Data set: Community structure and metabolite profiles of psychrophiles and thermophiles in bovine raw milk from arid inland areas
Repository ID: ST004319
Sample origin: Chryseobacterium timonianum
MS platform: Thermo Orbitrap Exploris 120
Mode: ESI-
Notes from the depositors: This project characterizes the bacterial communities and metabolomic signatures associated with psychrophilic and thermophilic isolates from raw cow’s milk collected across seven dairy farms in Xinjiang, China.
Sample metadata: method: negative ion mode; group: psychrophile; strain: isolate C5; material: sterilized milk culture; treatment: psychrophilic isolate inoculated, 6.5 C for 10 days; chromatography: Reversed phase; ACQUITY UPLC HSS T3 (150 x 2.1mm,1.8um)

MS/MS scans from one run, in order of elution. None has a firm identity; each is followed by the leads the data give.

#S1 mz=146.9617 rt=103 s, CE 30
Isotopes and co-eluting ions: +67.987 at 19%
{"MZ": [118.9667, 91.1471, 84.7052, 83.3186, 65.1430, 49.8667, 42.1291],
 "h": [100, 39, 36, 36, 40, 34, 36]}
Likely inorganic or metal-containing ion. This scan alone may not settle the call. (p = 0.77)

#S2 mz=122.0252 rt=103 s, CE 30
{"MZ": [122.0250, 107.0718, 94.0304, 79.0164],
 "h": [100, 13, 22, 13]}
C6H4NO2-; most likely C6H5NO2 as [M-H]-. No structure assigned.

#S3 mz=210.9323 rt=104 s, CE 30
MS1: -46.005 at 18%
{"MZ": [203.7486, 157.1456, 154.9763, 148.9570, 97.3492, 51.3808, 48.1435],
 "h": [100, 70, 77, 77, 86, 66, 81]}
Tentative composition C5H3Cl2N2OS-. The selected precursor is its M+2 isotope peak.

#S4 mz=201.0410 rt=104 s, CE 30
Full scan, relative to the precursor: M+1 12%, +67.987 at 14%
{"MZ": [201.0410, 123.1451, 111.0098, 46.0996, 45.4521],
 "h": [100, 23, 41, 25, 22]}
The ion is C8H9O6-. This scan alone may not settle the call.

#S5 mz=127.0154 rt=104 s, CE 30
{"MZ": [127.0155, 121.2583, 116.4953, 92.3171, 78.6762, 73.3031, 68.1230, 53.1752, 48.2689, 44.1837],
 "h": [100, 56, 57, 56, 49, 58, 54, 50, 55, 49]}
The ion is C4H3N2O3-. This scan alone may not settle the call. Some main peaks are unassigned, so the spectrum may be mixed.

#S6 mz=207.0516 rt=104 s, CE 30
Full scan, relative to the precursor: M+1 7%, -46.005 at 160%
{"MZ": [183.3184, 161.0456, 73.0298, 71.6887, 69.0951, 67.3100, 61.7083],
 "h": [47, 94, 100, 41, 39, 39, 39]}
The ion is C7H11O7-. Some main peaks are unassigned, so the spectrum may be mixed.

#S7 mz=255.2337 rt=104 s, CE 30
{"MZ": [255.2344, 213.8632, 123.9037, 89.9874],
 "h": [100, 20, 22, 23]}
Tentative composition C16H31O2-. The spectrum may be mixed.

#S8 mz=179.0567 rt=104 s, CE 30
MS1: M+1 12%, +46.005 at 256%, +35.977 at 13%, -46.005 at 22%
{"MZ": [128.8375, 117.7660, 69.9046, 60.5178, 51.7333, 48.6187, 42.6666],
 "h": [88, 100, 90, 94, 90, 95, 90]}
Tentative composition C6H11O6-. This scan alone may not settle the call. Some main peaks are unassigned, so the spectrum may be mixed.

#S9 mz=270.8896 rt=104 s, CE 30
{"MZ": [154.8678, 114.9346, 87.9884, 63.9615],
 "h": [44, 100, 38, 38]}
Likely inorganic or metal-containing ion. (p = 0.65)

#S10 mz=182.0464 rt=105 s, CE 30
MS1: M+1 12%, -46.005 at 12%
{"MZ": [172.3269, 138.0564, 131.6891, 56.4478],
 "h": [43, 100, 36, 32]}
The ion is C8H8NO4-. This scan alone may not settle the call. Some main peaks are unassigned, so the spectrum may be mixed.

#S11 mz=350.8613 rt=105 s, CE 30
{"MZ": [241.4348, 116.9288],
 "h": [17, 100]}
Likely inorganic or metal-containing ion. This scan alone may not settle the call. (p = 0.78)

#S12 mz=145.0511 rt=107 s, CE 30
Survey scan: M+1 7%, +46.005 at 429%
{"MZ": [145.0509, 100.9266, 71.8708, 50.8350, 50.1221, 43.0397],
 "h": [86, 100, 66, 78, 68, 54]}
Tentative composition C6H9O4-. Some main peaks are unassigned, so the spectrum may be mixed.

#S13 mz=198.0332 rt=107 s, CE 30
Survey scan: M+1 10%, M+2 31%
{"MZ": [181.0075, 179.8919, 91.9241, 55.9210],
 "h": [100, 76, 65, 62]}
Tentatively Fenclonine, NC(Cc1ccc(Cl)cc1)C(=O)O or a related isomer (C9H10ClNO2, [M-H]-).

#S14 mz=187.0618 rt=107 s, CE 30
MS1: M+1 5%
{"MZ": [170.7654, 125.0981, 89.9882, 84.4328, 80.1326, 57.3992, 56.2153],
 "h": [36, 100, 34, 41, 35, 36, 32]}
The ion is C8H11O5-. This scan alone may not settle the call. Some main peaks are unassigned, so the spectrum may be mixed.

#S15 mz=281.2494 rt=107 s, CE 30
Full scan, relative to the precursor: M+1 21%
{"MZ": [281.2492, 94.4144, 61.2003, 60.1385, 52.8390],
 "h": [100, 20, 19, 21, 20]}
The ion is C18H33O2-. This scan alone may not settle the call.
